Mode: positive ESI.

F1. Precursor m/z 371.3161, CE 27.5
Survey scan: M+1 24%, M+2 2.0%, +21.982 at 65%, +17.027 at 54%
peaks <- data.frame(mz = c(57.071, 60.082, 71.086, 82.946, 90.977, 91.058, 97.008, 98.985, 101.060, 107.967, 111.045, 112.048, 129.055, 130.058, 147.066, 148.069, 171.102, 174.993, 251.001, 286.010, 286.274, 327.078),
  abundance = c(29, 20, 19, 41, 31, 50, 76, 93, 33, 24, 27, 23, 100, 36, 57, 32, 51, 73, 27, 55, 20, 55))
[M+H]+ of C22H42O4; a weak lead is Di(2-ethylhexyl) adipate, CCCCC(CC)COC(=O)CCCCC(=O)OCC(CC)CCCC or something close to it. Much of the strong signal is not assigned to this ion. tR 7.1 min.

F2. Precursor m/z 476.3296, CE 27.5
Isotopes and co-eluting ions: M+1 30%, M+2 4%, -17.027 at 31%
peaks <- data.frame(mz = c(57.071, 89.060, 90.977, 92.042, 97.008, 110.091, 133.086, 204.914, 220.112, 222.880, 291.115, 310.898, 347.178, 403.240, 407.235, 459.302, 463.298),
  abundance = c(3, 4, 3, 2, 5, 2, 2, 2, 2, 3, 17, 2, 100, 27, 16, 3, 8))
[M+NH4]+ of C28H43O3P; best candidate, uncertain: bis(2,4-ditert-butylphenyl) hydrogen phosphite, CC(C)(C)c1ccc(OP(O)Oc2ccc(C(C)(C)C)cc2C(C)(C)C)c(C(C)(C)C)c1. Likely class: Benzene and substituted derivatives. Estimated probability 0.57. tR 7.1 min.
Peak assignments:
291.115 = C16H20O3P+
347.178 = C20H28O3P+
403.240 = C24H36O3P+
Possible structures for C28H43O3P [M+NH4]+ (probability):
bis(2,4-ditert-butylphenyl) hydrogen phosphite, CC(C)(C)c1ccc(OP(O)Oc2ccc(C(C)(C)C)cc2C(C)(C)C)c(C(C)(C)C)c1: 57%
something else: 43%

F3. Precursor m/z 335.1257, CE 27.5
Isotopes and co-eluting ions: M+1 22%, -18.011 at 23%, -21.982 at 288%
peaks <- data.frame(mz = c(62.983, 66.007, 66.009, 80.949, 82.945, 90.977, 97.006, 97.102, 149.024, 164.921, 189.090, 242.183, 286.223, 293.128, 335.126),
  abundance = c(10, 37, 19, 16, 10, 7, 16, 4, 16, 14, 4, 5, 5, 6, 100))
Ion formula C19H20NaO4+; adduct and structure open. This ion alone may not settle the call. tR 7.1 min.

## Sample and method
Source: Homo sapiens
MS platform: Thermo Q Exactive Orbitrap
Material: Adipocyte spheroids
Treatment: adipogenic differentiation cocktail
Time: day 0
Method: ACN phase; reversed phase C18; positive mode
Strain: TERT-hWA
Extract: ACN phase
Title: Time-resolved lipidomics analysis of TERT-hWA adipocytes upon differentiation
